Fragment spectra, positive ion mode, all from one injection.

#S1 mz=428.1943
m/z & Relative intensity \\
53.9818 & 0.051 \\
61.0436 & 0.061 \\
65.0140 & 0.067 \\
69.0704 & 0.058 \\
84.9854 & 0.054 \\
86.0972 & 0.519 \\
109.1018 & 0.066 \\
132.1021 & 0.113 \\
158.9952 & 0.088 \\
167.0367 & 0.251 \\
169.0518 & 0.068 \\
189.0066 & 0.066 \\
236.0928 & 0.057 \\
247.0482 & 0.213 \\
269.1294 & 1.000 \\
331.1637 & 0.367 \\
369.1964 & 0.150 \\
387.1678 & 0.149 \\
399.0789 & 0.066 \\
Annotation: Fragments with one fitting formula: 169.0518 C9H5N4+, 109.1018 C8H13+, 86.0972 C5H12N+. Possible markers: 86.0972 (leucine or isoleucine immonium). No confident formula. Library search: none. Eluted at 12.1 min.

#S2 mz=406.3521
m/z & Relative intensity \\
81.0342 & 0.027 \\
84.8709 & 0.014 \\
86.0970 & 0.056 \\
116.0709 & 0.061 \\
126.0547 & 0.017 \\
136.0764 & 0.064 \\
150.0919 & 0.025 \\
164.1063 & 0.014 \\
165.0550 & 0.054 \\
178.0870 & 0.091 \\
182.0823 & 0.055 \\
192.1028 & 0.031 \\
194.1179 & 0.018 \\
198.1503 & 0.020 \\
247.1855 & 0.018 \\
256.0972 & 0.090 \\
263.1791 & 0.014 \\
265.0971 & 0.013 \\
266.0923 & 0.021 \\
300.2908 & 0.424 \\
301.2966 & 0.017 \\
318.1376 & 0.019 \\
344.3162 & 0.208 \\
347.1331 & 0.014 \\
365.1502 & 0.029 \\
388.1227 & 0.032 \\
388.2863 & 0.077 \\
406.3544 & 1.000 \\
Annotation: Formula candidates: C22H48NO5+ (score 0.76, explains 72%). If C22H48NO5+: peaks explained: 344.3162 C20H42NO3+, 300.2908 C18H38NO2+. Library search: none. Eluted at 12.1 min.

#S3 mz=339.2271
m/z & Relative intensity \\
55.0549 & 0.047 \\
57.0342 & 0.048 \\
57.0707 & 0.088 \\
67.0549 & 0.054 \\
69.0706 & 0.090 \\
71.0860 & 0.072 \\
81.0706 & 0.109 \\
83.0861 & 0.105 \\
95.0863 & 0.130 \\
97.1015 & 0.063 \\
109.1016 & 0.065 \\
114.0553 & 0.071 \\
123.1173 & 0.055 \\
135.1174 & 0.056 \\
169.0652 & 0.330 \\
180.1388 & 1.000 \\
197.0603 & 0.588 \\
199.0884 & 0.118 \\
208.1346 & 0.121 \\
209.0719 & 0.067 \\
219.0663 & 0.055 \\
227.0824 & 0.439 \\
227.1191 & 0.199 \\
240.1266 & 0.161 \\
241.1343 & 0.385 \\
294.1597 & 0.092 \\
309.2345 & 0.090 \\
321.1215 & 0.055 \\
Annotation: Fragments with one fitting formula: 95.0863 C7H11+, 83.0861 C6H11+, 81.0706 C6H9+. No confident formula. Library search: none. Eluted at 12.1 min.

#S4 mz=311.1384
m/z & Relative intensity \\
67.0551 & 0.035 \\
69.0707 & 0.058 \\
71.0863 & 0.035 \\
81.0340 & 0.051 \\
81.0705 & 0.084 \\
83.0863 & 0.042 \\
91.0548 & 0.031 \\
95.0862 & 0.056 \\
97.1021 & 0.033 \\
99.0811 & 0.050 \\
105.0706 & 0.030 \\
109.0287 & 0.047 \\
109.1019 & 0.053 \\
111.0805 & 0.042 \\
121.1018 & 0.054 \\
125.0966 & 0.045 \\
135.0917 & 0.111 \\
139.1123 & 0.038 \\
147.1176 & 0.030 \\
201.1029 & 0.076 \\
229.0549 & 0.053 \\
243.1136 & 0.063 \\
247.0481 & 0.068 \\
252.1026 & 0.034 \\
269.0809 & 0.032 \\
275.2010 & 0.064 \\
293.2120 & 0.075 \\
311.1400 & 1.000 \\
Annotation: Fragments with one fitting formula: 135.0917 C8H11N2+, 81.0705 C6H9+, 69.0707 C5H9+. Formula candidates: C18H19N2O3+ (score 0.18, explains 79%). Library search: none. Eluted at 12.1 min.

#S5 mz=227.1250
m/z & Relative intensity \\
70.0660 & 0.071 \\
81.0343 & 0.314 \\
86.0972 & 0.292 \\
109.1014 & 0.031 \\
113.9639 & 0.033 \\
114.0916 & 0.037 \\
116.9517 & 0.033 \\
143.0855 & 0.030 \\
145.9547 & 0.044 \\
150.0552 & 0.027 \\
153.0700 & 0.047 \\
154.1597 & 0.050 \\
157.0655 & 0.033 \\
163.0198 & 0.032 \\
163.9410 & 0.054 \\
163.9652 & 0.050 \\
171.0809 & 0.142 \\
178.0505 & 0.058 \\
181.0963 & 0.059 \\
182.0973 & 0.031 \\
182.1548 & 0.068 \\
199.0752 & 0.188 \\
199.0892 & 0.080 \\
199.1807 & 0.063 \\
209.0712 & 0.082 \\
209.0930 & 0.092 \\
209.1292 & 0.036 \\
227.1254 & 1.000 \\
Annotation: No confident formula. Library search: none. Eluted at 12.1 min.

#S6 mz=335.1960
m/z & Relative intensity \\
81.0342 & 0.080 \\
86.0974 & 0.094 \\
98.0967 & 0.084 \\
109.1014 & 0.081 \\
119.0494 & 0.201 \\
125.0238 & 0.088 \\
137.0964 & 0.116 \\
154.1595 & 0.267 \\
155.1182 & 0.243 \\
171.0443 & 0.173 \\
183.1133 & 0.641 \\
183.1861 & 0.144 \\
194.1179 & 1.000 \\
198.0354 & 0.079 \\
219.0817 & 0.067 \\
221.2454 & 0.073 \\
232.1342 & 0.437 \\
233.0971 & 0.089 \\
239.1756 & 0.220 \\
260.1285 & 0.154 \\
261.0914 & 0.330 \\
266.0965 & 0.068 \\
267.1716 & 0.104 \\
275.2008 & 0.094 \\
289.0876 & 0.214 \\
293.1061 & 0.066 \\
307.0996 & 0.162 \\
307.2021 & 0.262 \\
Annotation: Mass differences fit CO to 307.2021. Fragments with one fitting formula: 154.1595 C10H20N+, 137.0964 C9H13O+, 86.0974 C5H12N+. Formula candidates: C18H27N2O4+ (score 0.42, explains 82%). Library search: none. Eluted at 12.1 min.

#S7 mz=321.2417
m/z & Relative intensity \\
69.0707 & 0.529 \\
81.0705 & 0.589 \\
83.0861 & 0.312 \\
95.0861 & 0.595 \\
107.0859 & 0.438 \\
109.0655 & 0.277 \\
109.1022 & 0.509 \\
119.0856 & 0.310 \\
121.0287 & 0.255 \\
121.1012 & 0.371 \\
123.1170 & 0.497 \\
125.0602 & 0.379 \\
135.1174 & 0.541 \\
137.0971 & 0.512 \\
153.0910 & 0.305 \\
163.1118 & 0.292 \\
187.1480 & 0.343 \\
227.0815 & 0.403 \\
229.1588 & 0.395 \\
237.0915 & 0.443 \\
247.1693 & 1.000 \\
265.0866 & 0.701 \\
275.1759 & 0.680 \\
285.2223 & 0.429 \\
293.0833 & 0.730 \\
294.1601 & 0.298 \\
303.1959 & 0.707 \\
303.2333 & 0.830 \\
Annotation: Mass differences fit H2O to 303.2333, 2 H2O to 285.2223. Peaks explained: 303.2333 C20H31O2+, 137.0971 C9H13O+, 135.1174 C10H15+, 95.0861 C7H11+, 81.0705 C6H9+, 69.0707 C5H9+. The ion is C20H33O3+. Eluted at 12.1 min.
Chance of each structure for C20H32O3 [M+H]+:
- CC1=CC(=O)CC2C1(C)CCC(C)C2(C)CCC(C)CC(=O)O 0.13
- other 0.87

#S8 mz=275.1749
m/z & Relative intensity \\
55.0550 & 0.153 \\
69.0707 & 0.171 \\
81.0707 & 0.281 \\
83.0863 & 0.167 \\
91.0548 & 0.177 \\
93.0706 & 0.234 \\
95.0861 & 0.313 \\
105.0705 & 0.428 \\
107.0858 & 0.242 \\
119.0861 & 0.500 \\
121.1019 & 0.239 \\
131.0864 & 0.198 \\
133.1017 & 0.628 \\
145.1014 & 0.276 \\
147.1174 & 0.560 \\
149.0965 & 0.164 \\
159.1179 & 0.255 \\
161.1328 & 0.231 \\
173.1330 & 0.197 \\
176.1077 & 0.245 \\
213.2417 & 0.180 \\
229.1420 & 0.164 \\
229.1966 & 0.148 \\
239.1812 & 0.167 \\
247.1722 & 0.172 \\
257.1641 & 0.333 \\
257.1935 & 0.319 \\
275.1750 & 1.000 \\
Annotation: Main product ions: 147.1174 C11H15+, 133.1017 C10H13+, 119.0861 C9H11+, 105.0705 C8H9+, 95.0861 C7H11+, 81.0707 C6H9+. Tentative composition C16H23N2O2+. Eluted at 12.1 min.

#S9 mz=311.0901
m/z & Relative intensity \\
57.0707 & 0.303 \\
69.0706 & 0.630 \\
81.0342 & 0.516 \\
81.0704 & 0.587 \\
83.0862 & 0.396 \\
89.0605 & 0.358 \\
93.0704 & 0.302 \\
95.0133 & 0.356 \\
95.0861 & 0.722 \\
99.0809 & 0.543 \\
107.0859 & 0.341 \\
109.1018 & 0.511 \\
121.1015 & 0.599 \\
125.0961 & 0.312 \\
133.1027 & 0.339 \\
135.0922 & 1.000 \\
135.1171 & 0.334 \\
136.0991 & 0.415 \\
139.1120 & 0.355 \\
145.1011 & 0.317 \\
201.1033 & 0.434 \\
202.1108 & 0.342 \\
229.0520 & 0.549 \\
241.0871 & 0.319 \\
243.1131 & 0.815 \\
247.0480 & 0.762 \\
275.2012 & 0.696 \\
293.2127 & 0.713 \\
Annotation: Fragments with one fitting formula: 135.0922 C8H11N2+, 95.0861 C7H11+, 69.0706 C5H9+. No confident formula. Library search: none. Eluted at 12.1 min.

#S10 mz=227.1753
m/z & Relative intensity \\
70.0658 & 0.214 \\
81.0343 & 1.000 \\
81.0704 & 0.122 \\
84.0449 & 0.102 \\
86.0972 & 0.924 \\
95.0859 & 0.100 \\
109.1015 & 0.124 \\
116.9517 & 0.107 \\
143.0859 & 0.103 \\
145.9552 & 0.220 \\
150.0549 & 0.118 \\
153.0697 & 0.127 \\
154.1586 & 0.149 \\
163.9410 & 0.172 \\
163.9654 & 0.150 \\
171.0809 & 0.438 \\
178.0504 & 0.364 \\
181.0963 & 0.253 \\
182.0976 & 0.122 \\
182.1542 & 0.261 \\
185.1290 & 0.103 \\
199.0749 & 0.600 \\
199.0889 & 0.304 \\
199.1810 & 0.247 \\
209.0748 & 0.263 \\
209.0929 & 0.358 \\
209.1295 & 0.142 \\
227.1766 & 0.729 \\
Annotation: Mass differences fit CO to 199.1810, C3H6 to 185.1290, CH3NO to 182.1542. Fragment formulas: 199.1810 C11H23N2O+, 182.1542 C11H20NO+, 109.1015 C8H13+, 86.0972 C5H12N+, 81.0343 C5H5O+, 70.0658 C4H8N+. Tentative composition C12H23N2O2+. Eluted at 12.1 min.

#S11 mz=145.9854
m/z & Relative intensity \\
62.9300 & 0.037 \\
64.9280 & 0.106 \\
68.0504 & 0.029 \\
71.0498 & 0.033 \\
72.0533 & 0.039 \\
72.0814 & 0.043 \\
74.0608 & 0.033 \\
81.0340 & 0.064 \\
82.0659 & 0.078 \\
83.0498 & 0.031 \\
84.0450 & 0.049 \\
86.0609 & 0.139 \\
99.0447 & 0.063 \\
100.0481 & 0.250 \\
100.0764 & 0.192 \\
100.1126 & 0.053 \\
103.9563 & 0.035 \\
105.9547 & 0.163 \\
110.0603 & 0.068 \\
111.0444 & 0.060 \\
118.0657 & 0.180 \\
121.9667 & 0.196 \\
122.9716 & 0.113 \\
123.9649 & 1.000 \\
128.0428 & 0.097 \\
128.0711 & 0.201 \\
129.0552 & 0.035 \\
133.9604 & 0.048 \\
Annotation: No confident formula. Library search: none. Eluted at 12.1 min.

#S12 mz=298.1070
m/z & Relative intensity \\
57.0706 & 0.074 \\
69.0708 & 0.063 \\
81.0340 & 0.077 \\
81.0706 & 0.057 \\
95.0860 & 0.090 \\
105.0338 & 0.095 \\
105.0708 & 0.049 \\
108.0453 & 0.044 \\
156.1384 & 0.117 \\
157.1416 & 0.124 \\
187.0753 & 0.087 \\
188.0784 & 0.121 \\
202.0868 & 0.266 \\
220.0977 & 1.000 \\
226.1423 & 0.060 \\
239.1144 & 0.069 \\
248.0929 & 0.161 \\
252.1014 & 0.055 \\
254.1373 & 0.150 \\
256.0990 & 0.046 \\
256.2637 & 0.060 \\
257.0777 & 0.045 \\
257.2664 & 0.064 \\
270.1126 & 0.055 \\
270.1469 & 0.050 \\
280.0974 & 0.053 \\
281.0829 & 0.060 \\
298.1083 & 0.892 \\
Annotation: Tentative composition C17H16NO4+. This ion alone may not settle the call. Eluted at 12.1 min.

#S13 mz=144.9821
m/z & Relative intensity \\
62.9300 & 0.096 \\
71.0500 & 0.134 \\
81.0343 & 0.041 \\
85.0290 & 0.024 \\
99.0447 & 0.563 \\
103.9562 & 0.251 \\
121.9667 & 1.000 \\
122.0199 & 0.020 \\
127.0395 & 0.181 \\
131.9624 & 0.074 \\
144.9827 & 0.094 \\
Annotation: Likely inorganic or metal-containing ion. This scan alone may not settle the call. Eluted at 12.1 min.

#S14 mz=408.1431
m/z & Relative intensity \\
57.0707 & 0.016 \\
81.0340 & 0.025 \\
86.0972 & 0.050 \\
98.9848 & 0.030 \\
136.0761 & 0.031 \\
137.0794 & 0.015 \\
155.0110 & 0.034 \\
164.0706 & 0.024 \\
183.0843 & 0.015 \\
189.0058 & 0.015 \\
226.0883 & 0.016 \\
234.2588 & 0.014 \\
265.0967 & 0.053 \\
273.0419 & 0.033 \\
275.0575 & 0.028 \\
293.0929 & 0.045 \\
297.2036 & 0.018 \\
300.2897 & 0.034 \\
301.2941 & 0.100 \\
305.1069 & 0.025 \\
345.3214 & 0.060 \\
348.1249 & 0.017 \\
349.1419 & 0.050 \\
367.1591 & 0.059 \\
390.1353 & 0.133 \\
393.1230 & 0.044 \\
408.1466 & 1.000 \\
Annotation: Mass differences fit H2O to 390.1353. Fragments with one fitting formula: 136.0761 C8H10NO+, 86.0972 C5H12N+, 81.0340 C5H5O+. Possible markers: 136.0761 (tyrosine immonium), 86.0972 (leucine or isoleucine immonium). No confident formula. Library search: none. Eluted at 12.1 min.

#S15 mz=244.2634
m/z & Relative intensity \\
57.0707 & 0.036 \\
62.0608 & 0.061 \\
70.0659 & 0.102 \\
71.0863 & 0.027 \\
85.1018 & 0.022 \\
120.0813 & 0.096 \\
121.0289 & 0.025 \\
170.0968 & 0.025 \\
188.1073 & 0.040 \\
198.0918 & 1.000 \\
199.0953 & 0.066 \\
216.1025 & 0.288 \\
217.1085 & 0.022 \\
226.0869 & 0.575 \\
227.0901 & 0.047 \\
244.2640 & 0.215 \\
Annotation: Assigned ions: 70.0659 C4H8N+, 62.0608 C2H8NO+. Ion C15H34NO+, likely [M+H]+ of C15H33NO; structure open. Some main peaks are unassigned, so the spectrum may be mixed. Eluted at 12.1 min.

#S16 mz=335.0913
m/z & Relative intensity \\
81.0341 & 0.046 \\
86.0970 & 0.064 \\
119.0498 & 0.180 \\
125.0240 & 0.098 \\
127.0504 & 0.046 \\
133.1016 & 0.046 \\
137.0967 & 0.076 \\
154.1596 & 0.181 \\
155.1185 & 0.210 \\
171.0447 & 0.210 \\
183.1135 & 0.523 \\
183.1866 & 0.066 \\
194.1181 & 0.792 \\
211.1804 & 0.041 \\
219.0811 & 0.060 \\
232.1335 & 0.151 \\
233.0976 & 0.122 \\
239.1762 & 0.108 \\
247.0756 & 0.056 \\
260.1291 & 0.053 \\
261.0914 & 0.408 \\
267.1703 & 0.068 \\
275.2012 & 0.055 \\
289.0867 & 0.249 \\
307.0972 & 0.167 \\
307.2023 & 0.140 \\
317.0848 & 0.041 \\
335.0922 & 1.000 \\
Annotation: Mass differences fit CO to 307.0972, CH2O2 to 289.0867, C2H2O3 to 261.0914. Fragments with one fitting formula: 155.1185 C8H15N2O+, 137.0967 C9H13O+, 125.0240 C6H5O3+. Formula candidates: C12H19N2O7S+ (score 0.21, explains 71%). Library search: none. Eluted at 12.1 min.

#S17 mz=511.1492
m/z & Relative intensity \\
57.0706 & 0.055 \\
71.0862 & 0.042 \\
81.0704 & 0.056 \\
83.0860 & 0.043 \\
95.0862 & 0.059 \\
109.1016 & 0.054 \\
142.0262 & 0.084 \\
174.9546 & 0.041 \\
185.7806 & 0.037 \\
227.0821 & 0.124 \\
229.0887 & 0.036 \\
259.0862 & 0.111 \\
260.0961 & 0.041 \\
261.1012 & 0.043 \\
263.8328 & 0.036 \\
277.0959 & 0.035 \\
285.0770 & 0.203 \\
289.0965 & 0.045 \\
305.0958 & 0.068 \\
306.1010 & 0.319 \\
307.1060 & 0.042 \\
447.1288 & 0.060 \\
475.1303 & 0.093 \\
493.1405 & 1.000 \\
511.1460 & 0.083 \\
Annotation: Mass differences fit H2O to 493.1405. Fragments with one fitting formula: 95.0862 C7H11+, 81.0704 C6H9+, 57.0706 C4H9+. Formula candidates: C21H27N4O9S+ (score 0.29, explains 100%). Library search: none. Eluted at 12.1 min.

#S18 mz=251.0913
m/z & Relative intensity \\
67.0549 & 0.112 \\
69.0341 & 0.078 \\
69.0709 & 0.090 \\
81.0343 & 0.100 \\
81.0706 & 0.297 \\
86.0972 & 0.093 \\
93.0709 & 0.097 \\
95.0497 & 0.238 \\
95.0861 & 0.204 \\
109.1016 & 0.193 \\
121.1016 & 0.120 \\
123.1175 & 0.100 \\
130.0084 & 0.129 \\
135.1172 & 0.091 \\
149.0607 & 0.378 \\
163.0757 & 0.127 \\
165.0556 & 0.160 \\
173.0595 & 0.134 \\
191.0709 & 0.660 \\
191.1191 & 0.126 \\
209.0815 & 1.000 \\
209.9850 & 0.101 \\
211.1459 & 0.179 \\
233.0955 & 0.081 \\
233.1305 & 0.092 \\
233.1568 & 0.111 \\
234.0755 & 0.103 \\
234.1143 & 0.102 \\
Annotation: Mass differences fit C2H2O to 209.0815, C2H4O2 to 191.0709. Fragments: 209.0815 C11H13O4+, 191.0709 C11H11O3+. Ion C13H15O5+, likely [M+H]+ of C13H14O5; structure open. Eluted at 12.1 min.

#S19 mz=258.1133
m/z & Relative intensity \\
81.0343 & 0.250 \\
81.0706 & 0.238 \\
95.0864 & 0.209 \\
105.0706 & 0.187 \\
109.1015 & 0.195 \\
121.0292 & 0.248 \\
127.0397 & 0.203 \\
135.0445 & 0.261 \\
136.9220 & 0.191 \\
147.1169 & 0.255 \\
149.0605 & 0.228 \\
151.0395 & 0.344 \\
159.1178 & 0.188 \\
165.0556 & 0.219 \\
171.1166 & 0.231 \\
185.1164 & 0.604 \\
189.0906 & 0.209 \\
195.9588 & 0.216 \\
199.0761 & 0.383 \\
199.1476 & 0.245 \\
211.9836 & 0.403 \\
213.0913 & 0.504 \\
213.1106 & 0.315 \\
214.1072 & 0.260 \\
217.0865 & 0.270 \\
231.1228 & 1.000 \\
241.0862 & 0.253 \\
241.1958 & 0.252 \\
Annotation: Tentative composition C15H16NO3+. This scan alone may not settle the call. Eluted at 12.1 min.

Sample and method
Source given for the study: cereal vinegar sediment (food)
Acquired on: Q Exactive HF-X
Preparation in this study: 100 mg sediment extracted with 80% methanol containing 2-chlorophenylalanine, bead grinding, ultrasonication, centrifugation, 0.22 um filtration. Vanquish UHPLC, HSS T3 column, Q Exactive HF-X, positive mode, DDA HCD.
Material: cereal vinegar sediment
Extract: 80% methanol
Method: positive mode, HSS T3, Q Exactive HF-X
Study: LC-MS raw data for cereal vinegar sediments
Keywords: cereal vinegar sediment, LC-MS
